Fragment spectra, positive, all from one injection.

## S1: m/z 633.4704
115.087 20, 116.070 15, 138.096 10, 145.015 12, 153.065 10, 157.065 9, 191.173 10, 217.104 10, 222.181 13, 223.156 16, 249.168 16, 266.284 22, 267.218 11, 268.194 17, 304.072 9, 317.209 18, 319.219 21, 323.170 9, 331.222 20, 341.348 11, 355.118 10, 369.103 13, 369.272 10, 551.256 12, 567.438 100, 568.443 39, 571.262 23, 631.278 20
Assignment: By mass alone: 116.070 C5H10NO2+, 115.087 C5H11N2O+. RT 6.0 min.

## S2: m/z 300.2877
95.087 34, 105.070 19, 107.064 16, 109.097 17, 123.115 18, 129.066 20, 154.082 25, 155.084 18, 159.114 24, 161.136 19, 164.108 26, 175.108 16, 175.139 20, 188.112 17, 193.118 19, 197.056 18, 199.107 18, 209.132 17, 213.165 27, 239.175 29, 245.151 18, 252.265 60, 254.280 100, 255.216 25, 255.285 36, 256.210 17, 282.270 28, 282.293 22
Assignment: Composition C18H38NO2+; not identified further. A better scan would help confirm this. Some main peaks are unassigned, so the spectrum may be mixed. RT 6.1 min.

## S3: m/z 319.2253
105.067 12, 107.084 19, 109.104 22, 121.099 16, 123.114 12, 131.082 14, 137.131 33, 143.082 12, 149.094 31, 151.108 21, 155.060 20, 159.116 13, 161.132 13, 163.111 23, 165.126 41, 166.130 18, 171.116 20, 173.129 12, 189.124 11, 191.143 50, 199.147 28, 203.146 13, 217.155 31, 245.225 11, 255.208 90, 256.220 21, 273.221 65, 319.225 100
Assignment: Ion C20H31O3+, likely [M+H]+ of C20H30O3; structure open. RT 6.1 min.

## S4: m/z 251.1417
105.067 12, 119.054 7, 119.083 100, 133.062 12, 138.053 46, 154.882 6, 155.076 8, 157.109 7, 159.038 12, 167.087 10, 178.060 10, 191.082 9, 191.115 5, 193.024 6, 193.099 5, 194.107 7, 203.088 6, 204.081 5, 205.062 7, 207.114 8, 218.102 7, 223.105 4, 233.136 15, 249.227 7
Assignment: Ion formula probably C18H19O+. A better scan would help confirm this. Some main peaks are unassigned, so the spectrum may be mixed. RT 6.2 min.

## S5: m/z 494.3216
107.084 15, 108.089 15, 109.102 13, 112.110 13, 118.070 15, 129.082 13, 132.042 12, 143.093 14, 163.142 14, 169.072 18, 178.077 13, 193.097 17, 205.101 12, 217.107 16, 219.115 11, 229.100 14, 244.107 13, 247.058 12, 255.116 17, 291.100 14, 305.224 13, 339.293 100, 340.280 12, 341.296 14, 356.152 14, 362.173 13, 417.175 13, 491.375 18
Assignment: By mass alone: 109.102 C8H13+. RT 6.2 min.

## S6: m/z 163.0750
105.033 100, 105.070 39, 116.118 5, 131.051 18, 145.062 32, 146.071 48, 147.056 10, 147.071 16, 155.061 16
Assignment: Likely Benzoylacetone, CC(=O)CC(=O)c1ccccc1 (C10H10O2, [M+H]+). (p = 0.73). RT 6.2 min.
Annotated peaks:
105.033 C7H5O+ benzoyl
105.070 C8H9+ (C2H2O2 lost)
Possible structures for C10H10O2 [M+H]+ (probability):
Benzoylacetone, CC(=O)CC(=O)c1ccccc1: 0.73
something else: 0.27

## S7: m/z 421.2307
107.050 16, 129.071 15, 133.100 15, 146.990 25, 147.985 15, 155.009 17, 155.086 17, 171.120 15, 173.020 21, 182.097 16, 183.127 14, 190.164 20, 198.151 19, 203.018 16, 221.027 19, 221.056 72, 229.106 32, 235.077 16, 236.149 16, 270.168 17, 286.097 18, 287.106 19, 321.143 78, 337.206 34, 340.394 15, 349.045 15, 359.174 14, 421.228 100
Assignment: Tentatively Tri(butoxyethyl)phosphate, CCCCOCCOP(=O)(OCCOCCCC)OCCOCCCC (C18H39O7P, [M+Na]+). RT 6.3 min.

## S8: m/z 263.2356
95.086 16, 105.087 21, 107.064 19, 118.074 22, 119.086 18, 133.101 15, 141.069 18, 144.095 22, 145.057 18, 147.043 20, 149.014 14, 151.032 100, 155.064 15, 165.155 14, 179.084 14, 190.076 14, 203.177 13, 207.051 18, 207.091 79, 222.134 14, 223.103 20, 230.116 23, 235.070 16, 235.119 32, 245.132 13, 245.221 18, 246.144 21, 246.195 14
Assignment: By mass alone: 133.101 C10H13+, 119.086 C9H11+, 95.086 C7H11+. RT 6.4 min.

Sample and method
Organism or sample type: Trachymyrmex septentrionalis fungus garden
Instrument: maXis
Study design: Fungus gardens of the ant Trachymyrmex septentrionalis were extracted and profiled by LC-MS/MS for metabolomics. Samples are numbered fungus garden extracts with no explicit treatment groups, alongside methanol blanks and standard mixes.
Method: C18 UHPLC, maXis Q-TOF ESI
Material: fungus garden
Extract: DCM:MeOH 2:1
Data set: 20180213 NSF FGA metadata MassIVE
